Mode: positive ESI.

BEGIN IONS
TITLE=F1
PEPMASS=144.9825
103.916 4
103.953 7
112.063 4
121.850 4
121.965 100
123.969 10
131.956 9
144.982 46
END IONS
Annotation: Best ion formula, uncertain: C5H2N2NaS+. This scan alone may not settle the call. Some main peaks are unassigned, so the spectrum may be mixed. It comes off at 9.9 min.

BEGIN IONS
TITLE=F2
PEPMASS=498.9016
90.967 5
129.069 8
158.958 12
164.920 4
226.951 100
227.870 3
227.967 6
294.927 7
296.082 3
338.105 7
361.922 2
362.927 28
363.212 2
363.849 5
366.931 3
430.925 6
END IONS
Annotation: Likely inorganic or metal-containing ion. This scan alone may not settle the call. It comes off at 9.9 min.

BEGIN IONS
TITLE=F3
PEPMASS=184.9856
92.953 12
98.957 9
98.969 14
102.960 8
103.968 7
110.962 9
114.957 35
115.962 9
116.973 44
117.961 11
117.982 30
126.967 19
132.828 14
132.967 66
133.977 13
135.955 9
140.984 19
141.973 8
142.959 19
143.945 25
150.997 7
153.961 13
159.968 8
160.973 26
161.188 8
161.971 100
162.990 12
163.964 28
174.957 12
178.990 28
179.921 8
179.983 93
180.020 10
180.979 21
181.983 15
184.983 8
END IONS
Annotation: Likely inorganic or metal-containing ion. This scan alone may not settle the call. It comes off at 10.0 min.

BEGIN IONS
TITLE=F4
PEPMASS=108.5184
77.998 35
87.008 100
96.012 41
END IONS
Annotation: Likely inorganic or metal-containing ion. This scan alone may not settle the call. It comes off at 10.0 min.

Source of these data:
Species: Homo sapiens
MS platform: maXis
Study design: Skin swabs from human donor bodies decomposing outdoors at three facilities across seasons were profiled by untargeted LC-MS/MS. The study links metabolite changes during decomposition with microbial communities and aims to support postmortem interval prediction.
This injection: extract: 80% methanol; treatment: decomposition of donor body outdoors; material: skin swab; clinical group: deceased; method: reverse phase C18, positive ESI, maXis II
Study: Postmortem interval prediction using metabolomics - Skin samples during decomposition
